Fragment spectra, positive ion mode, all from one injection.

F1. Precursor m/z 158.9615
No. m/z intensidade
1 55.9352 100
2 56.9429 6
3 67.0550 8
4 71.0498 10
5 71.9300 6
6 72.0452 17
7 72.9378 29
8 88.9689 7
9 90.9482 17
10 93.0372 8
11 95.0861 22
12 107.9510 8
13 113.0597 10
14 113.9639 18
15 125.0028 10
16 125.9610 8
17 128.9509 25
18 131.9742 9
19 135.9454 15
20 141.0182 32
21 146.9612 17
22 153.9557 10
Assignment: Probably not a sample metabolite as such: iron adduct ion, FeC3H5NO3+. (p = 0.97). Retention 2.5 min.

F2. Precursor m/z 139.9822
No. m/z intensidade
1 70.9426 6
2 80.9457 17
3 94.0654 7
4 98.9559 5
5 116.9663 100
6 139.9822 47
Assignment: Likely inorganic or metal-containing ion. (p = 0.65). Retention 2.5 min.

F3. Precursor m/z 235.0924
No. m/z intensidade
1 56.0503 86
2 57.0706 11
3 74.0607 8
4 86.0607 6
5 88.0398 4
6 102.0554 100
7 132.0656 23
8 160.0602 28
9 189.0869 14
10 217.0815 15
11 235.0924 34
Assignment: Likely Ethylenediaminetriacetic acid, O=C(O)CNCCN(CC(=O)O)CC(=O)O (C8H14N2O6, [M+H]+). Likely class: Carboxylic acids and derivatives. (p = 0.70). Retention 2.5 min.
Assigned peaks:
m/z 56.0503 C3H6N+
m/z 57.0706 C4H9+
m/z 74.0607 C3H8NO+
m/z 86.0607 C4H8NO+
m/z 88.0398 C3H6NO2+
m/z 102.0554 C4H8NO2+ (piece *CCNCC(=O)O)
m/z 132.0656 C5H10NO3+
m/z 160.0602 C6H10NO4+ (piece *CCN(CC(=O)O)CC(=O)O)
m/z 189.0869 C7H13N2O4+
m/z 235.0924 C8H15N2O6+ (precursor)
Structure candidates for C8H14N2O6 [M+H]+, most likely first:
Ethylenediaminetriacetic acid, O=C(O)CNCCN(CC(=O)O)CC(=O)O: 70%
something else: 30%

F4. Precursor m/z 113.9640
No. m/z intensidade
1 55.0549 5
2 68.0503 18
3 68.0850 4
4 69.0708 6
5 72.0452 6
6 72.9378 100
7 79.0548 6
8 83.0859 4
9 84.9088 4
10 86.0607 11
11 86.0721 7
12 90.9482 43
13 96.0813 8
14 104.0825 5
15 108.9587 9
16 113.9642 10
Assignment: Probably not a sample metabolite as such: iron adduct ion, FeC2H4NO+. (p = 0.97). Retention 2.5 min.

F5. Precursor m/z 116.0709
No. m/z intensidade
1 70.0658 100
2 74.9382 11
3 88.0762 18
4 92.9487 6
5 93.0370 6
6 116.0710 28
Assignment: Likely Proline, O=C(O)C1CCCN1 (C5H9NO2, [M+H]+). (p = 0.72). Retention 2.6 min.
Assigned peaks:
m/z 70.0658 C4H8N+ pyrrolinium (proline/pyrrolidine immonium)
m/z 88.0762 C4H10NO+
m/z 116.0710 C5H10NO2+ (precursor)
Structure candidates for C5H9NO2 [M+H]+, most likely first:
Proline, O=C(O)C1CCCN1: 72%
something else: 28%

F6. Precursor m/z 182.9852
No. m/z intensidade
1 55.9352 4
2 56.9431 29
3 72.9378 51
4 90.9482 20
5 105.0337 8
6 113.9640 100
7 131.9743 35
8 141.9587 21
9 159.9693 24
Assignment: Likely inorganic or metal-containing ion. (p = 0.80). Retention 2.6 min.

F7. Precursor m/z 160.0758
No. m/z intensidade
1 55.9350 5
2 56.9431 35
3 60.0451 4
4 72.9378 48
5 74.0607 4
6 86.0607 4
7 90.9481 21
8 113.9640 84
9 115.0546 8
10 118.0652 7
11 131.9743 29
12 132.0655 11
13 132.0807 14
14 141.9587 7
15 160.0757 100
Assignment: The ion is C10H10NO+. This scan alone may not settle the call. Some main peaks are unassigned, so the spectrum may be mixed. Retention 2.6 min.

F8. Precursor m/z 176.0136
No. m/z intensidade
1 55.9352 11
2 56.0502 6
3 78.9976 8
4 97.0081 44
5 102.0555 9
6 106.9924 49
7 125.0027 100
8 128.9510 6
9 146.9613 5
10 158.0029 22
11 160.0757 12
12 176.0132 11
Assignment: Losses from the precursor: H2O to 158.0029. Fragments with one fitting formula: 56.0502 C3H6N+. Retention 2.6 min.

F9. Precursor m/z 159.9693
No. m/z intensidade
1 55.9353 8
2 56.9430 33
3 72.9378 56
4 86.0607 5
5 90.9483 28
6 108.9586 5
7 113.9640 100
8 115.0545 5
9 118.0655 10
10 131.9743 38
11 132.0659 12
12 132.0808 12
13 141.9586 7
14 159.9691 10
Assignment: Likely inorganic or metal-containing ion. (p = 0.80). Retention 2.6 min.

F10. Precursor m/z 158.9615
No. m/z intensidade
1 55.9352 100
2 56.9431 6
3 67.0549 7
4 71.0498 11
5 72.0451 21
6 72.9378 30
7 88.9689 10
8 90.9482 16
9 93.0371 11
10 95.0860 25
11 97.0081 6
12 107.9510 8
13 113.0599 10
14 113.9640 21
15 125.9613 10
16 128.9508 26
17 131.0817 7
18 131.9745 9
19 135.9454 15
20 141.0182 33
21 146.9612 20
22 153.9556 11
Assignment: Probably not a sample metabolite as such: iron adduct ion, FeC3H5NO3+. (p = 0.97). Retention 2.6 min.

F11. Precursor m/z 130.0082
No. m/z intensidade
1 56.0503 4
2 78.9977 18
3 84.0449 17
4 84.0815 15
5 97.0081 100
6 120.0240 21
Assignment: Probably not a sample metabolite as such: aluminium adduct ion, AlC3H5NO3+. (p = 0.52). Retention 2.6 min.

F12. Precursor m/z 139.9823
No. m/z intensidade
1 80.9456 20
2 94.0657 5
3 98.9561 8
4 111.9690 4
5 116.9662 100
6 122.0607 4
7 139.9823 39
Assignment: Likely inorganic or metal-containing ion. (p = 0.80). Retention 2.6 min.

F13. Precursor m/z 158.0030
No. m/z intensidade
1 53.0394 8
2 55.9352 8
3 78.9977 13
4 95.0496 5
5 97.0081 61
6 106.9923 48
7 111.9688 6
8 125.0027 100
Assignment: Fragments with one fitting formula: 53.0394 C4H5+. Retention 2.6 min.

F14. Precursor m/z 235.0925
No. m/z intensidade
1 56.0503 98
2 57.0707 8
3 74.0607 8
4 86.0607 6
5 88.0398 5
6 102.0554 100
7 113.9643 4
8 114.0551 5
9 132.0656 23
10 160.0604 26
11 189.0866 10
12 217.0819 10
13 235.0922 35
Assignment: Tentatively Ethylenediaminetriacetic acid, O=C(O)CNCCN(CC(=O)O)CC(=O)O (C8H14N2O6, [M+H]+). Likely class: Carboxylic acids and derivatives. (p = 0.70). Retention 2.6 min.
Assigned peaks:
m/z 56.0503 C3H6N+
m/z 57.0707 C4H9+
m/z 74.0607 C3H8NO+
m/z 86.0607 C4H8NO+
m/z 88.0398 C3H6NO2+
m/z 102.0554 C4H8NO2+
m/z 114.0551 C5H8NO2+
m/z 132.0656 C5H10NO3+
m/z 160.0604 C6H10NO4+
m/z 217.0819 C8H13N2O5+
m/z 235.0922 C8H15N2O6+ (precursor)
Structure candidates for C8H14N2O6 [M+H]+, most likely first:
Ethylenediaminetriacetic acid, O=C(O)CNCCN(CC(=O)O)CC(=O)O: 70%
something else: 30%

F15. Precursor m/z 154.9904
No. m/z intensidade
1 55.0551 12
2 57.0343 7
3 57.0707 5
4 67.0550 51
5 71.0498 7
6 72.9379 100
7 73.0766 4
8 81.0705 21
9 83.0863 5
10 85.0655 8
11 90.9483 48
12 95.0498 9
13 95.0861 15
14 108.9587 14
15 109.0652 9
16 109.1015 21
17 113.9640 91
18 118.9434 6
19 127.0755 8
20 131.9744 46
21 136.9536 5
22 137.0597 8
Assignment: Probably not a sample metabolite as such: iron adduct ion, FeC4H7N2O+. (p = 0.95). Retention 2.7 min.

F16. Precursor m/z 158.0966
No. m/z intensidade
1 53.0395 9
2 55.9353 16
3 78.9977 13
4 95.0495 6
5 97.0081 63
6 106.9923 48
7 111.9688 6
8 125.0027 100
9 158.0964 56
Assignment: Fragments with one fitting formula: 53.0395 C4H5+. Retention 2.7 min.

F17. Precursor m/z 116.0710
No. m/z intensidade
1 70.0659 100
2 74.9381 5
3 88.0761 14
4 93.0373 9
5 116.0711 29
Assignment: Likely Proline, O=C(O)C1CCCN1 (C5H9NO2, [M+H]+). (p = 0.72). Retention 2.7 min.
Assigned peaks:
m/z 70.0659 C4H8N+ pyrrolinium (proline/pyrrolidine immonium)
m/z 88.0761 C4H10NO+
m/z 116.0711 C5H10NO2+ (precursor)
Structure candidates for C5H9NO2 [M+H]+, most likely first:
Proline, O=C(O)C1CCCN1: 72%
something else: 28%

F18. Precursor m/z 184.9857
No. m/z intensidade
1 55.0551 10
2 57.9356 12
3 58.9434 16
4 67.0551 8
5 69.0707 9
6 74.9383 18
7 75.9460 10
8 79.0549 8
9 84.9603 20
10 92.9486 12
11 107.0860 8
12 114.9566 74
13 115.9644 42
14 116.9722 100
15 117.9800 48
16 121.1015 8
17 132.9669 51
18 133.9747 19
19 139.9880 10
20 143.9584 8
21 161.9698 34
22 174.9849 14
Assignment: Likely inorganic or metal-containing ion. (p = 0.80). Retention 2.7 min.

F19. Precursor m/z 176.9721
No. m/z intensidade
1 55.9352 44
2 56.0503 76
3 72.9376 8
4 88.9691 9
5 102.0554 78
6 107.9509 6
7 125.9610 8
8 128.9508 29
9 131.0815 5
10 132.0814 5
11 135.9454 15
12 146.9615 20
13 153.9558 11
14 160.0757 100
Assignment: Probably not a sample metabolite as such: iron adduct ion, FeC3H7NO4+. (p = 0.94). Retention 2.7 min.

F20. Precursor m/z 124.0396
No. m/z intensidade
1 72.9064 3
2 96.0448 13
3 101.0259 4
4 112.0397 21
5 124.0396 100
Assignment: C6H6NO2+; most likely C6H5NO2 as [M+H]+. No structure assigned. This scan alone may not settle the call. (p = 0.78). Retention 2.7 min.
Assigned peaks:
m/z 96.0448 C5H6NO+
m/z 124.0396 C6H6NO2+ (precursor)

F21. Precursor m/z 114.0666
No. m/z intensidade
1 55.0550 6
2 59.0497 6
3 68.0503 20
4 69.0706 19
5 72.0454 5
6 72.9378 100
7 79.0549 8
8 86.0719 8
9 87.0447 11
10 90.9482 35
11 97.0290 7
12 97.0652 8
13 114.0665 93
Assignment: Best ion formula, uncertain: C4H8N3O+. Retention 2.7 min.

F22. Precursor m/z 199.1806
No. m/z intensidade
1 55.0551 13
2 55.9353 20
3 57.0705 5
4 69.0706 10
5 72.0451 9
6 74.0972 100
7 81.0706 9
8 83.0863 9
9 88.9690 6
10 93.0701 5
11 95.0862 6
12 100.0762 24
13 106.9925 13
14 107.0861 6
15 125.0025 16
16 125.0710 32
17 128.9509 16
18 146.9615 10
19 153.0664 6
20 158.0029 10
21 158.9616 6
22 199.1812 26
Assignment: Best ion formula, uncertain: C11H23N2O+. (p = 0.52). Retention 2.7 min.
Assigned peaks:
m/z 55.0551 C4H7+
m/z 57.0705 C4H9+
m/z 69.0706 C5H9+
m/z 72.0451 C3H6NO+
m/z 74.0972 C4H12N+
m/z 81.0706 C6H9+
m/z 83.0863 C6H11+
m/z 93.0701 C7H9+
m/z 95.0862 C7H11+
m/z 100.0762 C5H10NO+
m/z 107.0861 C8H11+
m/z 199.1812 C11H23N2O+ (precursor)
Structure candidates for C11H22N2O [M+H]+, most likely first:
3-cyclohexyl-1,1-diethylurea, CCN(CC)C(=O)NC1CCCCC1: 15%
1-butyl-3-cyclohexylurea, CCCCNC(=O)NC1CCCCC1: 7%
something else: 78%

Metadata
Source: Mus musculus domesticus
Instrument: Q Exactive
Material: serum
Dataset: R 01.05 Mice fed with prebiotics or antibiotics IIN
